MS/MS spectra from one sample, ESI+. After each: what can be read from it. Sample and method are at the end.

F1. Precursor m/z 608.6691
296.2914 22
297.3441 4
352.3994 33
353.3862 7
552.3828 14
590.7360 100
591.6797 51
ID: Tentative composition C41H86NO+. A better scan would help confirm this. It comes off at 74.9 min.

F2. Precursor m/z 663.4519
338.3780 2
356.3885 7
439.2029 7 C26H32O4P+
495.2649 80 C30H40O4P+
551.3275 100 C34H48O4P+
607.3897 47 C38H56O4P+
663.4529 8 C42H64O4P+ (precursor)
ID: [M+H]+ of C42H63O4P; best candidate, uncertain: Tris(2,4-di-tert-butylphenyl)phosphate, CC(C)(C)c1ccc(OP(=O)(Oc2ccc(C(C)(C)C)cc2C(C)(C)C)Oc2ccc(C(C)(C)C)cc2C(C)(C)C)c(C(C)(C)C)c1. Likely class: Organic phosphoric acids and derivatives. Confidence 0.54. It comes off at 74.9 min.
Possible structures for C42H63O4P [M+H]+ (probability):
- Tris(2,4-di-tert-butylphenyl)phosphate, CC(C)(C)c1ccc(OP(=O)(Oc2ccc(C(C)(C)C)cc2C(C)(C)C)Oc2ccc(C(C)(C)C)cc2C(C)(C)C)c(C(C)(C)C)c1 0.54
- tris(3,5-ditert-butylphenyl) phosphate, CC(C)(C)c1cc(OP(=O)(Oc2cc(C(C)(C)C)cc(C(C)(C)C)c2)Oc2cc(C(C)(C)C)cc(C(C)(C)C)c2)cc(C(C)(C)C)c1 0.04
- none of these 0.42

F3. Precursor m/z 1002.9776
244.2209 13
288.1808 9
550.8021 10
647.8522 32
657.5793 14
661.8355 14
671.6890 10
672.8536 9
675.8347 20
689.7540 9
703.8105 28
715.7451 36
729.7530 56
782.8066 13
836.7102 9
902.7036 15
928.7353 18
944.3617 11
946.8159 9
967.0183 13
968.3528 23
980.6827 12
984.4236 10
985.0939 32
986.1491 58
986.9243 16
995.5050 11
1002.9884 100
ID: Tentative composition C65H128NO5+. A better scan would help confirm this. It comes off at 75.0 min.

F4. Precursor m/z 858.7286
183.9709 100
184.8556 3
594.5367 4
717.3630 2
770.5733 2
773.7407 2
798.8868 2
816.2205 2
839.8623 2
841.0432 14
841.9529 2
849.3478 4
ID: Tentative composition C50H101NO7P+. A better scan would help confirm this. Much of the strong signal is not assigned to this ion. It comes off at 75.1 min.

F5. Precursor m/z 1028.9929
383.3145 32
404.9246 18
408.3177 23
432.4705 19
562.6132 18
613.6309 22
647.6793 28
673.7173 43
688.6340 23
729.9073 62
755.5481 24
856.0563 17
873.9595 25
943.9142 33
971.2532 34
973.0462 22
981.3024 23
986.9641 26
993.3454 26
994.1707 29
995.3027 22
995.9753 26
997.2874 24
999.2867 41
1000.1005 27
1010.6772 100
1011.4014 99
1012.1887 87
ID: Tentative composition C67H130NO5+. A better scan would help confirm this. It comes off at 75.1 min.

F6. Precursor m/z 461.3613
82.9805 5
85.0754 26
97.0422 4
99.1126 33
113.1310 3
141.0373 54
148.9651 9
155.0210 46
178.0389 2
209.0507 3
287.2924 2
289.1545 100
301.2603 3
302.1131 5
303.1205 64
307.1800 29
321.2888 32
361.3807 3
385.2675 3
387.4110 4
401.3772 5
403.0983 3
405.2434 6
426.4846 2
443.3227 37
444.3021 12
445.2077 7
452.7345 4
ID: Tentative composition C29H49O4+. A better scan would help confirm this. Much of the strong signal is not assigned to this ion. It comes off at 75.2 min.

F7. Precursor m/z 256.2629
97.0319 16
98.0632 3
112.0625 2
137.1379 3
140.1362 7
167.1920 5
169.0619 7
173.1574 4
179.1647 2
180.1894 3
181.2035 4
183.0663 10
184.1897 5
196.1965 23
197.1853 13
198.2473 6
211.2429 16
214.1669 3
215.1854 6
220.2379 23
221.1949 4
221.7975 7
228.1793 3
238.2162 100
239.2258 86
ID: Tentative composition C16H34NO+. Much of the strong signal is not assigned to this ion. It comes off at 75.4 min.

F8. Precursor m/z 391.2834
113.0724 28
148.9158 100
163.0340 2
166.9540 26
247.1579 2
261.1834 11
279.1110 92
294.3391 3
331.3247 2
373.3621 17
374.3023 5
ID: Tentative composition C24H39O4+. A better scan would help confirm this. Much of the strong signal is not assigned to this ion. It comes off at 75.5 min.

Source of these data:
Source: Homo sapiens
MS platform: LTQ Orbitrap Velos
Preparation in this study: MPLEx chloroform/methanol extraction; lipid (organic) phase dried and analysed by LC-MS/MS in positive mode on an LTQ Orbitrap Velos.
This injection: time: 18 hours; method: lipidomics, positive mode; material: Calu-3 2B4 cells; treatment: mock infection
Data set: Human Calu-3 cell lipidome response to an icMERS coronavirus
